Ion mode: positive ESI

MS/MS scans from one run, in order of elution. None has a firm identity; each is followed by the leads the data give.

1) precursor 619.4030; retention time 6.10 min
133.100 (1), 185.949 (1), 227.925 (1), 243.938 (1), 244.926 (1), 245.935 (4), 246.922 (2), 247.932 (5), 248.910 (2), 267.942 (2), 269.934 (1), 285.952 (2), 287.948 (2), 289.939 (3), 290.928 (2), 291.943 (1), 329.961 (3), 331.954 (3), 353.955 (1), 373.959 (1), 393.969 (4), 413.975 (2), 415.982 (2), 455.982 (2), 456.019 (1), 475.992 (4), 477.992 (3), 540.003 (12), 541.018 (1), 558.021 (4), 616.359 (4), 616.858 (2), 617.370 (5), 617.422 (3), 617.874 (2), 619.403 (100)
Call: Best ion formula, uncertain: C30H60NaO11+. This scan alone may not settle the call.

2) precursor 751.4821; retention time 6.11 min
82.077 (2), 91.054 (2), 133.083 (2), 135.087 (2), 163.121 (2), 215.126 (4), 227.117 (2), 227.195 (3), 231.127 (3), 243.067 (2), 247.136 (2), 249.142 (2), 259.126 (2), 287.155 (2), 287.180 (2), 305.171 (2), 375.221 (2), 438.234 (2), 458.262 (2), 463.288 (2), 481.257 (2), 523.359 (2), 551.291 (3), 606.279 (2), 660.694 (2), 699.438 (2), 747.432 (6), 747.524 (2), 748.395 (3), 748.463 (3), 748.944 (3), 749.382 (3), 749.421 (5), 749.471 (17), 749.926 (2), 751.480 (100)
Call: Best ion formula, uncertain: C36H72NaO14+. This scan alone may not settle the call.

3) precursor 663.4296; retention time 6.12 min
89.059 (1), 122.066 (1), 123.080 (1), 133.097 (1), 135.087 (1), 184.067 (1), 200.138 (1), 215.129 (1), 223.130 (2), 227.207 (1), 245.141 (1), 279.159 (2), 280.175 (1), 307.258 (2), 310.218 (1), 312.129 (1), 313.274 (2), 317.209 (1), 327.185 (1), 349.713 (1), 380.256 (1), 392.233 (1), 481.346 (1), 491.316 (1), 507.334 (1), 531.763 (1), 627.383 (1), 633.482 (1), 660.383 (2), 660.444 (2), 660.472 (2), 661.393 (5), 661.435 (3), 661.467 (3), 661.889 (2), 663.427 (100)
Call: Best ion formula, uncertain: C32H64NaO12+. This ion alone may not settle the call.

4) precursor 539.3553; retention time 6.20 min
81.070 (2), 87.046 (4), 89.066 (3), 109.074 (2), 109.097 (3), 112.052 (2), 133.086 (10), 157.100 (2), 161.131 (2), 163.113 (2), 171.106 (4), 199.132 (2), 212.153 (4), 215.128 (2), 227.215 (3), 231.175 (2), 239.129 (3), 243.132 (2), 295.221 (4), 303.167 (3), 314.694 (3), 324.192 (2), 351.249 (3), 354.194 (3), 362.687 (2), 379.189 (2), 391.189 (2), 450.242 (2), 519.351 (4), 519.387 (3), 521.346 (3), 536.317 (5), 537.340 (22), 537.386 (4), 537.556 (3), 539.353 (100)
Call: Best ion formula, uncertain: C28H52NaO8+.

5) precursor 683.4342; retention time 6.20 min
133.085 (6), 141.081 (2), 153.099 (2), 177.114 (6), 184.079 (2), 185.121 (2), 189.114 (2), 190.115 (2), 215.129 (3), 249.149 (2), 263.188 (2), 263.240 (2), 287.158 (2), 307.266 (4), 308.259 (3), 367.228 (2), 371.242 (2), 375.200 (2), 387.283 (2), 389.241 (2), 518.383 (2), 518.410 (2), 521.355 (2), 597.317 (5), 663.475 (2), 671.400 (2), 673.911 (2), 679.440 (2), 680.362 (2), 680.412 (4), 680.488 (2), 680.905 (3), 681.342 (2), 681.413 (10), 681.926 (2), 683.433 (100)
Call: Best ion formula, uncertain: C37H63O11+. This scan alone may not settle the call.

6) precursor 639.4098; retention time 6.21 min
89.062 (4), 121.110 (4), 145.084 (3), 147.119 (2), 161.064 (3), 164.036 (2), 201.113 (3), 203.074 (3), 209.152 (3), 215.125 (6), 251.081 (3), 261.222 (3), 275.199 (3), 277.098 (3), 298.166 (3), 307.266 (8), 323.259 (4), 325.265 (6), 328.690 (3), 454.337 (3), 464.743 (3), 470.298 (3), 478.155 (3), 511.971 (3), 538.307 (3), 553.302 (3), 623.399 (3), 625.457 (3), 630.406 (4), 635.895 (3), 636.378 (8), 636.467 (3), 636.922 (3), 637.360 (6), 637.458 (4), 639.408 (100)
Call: Best ion formula, uncertain: C33H60NaO10+. This scan alone may not settle the call.

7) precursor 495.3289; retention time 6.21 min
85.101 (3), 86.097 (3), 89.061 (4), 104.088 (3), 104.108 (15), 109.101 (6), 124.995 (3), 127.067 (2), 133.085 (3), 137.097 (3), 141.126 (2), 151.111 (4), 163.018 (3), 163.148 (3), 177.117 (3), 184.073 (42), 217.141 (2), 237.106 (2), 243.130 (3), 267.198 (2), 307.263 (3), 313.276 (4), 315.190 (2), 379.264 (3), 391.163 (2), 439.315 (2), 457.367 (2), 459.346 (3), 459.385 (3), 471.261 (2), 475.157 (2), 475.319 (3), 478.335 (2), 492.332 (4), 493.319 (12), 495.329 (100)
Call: Fragments with one fitting formula: 163.148 C12H19+, 137.097 C9H13O+, 109.101 C8H13+, 104.108 C5H14NO+, 86.097 C5H12N+, 85.101 C6H13+. Possible markers: 104.108 (choline). No confident formula. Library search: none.

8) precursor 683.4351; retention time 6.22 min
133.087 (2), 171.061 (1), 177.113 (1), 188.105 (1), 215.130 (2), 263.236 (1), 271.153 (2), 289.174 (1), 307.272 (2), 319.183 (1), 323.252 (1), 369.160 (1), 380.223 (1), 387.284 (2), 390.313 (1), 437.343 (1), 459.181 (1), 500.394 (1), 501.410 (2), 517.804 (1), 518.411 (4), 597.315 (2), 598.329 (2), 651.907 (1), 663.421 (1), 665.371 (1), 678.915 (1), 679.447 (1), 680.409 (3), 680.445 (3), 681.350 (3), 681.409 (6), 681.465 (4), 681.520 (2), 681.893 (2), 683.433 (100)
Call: Best ion formula, uncertain: C37H63O11+. This scan alone may not settle the call.

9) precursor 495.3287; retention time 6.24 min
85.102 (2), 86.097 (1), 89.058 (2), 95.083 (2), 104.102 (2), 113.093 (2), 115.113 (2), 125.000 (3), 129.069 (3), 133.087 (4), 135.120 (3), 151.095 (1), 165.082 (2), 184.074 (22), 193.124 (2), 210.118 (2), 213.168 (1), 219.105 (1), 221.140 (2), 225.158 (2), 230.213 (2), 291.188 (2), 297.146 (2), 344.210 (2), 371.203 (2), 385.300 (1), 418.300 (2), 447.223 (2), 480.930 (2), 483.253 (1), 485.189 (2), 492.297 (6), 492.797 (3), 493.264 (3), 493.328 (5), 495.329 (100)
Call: Fragments with one fitting formula: 129.069 C10H9+, 85.102 C6H13+. No confident formula. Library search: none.

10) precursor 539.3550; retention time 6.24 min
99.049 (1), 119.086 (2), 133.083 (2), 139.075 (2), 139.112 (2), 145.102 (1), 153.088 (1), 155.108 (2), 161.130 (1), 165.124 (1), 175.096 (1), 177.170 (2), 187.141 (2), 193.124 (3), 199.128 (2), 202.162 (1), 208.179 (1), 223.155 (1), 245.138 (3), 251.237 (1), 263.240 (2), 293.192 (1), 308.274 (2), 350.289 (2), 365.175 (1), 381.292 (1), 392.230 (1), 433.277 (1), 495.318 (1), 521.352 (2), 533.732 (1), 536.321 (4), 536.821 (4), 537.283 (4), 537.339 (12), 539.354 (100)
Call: Fragments with one fitting formula: 145.102 C11H13+, 119.086 C9H11+. No confident formula. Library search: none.

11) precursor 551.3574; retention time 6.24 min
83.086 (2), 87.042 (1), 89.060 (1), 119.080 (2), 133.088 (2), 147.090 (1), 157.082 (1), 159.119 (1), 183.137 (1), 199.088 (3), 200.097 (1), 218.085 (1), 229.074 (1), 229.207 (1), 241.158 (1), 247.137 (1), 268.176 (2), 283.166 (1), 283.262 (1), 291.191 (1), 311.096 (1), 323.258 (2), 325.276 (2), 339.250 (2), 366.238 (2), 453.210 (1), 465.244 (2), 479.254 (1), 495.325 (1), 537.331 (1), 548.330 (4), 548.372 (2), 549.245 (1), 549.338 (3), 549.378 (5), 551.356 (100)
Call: Best ion formula, uncertain: C29H52NaO8+. This ion alone may not settle the call.

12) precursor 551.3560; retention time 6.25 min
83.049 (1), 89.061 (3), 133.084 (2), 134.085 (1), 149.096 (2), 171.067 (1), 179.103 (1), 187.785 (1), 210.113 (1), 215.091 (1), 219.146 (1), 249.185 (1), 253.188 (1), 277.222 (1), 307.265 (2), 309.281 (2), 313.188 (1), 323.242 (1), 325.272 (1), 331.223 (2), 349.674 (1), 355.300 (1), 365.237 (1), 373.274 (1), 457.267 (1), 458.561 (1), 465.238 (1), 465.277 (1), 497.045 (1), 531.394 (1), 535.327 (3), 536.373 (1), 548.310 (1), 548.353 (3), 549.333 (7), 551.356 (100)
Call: Best ion formula, uncertain: C29H52NaO8+. This ion alone may not settle the call.

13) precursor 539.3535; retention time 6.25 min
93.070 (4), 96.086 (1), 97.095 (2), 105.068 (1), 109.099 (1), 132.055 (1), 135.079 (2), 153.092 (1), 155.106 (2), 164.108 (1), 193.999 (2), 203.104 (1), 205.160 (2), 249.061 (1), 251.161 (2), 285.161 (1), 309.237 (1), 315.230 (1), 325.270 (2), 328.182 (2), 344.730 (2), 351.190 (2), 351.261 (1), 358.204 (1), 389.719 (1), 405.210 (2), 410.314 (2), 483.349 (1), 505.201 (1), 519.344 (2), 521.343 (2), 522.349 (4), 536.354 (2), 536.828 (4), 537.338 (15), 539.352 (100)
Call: Precursor loses H2O to 521.343. Fragments with one fitting formula: 93.070 C7H9+. No confident formula. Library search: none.

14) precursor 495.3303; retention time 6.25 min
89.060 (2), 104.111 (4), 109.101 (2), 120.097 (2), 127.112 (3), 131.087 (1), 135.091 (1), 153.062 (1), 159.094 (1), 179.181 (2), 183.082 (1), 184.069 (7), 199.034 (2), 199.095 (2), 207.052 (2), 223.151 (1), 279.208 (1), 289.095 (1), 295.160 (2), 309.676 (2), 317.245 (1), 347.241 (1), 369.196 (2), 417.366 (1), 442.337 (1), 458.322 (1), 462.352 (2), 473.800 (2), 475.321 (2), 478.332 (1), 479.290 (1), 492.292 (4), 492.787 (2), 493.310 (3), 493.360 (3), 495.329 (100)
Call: Best ion formula, uncertain: C24H43N6O5+. This spectrum alone may not be enough to confirm it.

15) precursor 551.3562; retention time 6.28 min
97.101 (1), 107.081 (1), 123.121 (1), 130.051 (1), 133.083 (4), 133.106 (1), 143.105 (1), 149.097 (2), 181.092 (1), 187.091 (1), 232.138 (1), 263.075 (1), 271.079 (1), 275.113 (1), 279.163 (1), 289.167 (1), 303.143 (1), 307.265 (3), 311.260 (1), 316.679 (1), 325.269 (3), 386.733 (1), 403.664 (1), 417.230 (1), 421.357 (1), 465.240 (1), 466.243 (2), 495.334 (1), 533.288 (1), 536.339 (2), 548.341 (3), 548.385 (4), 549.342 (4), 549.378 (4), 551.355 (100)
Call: Best ion formula, uncertain: C29H52NaO8+. This ion alone may not settle the call.
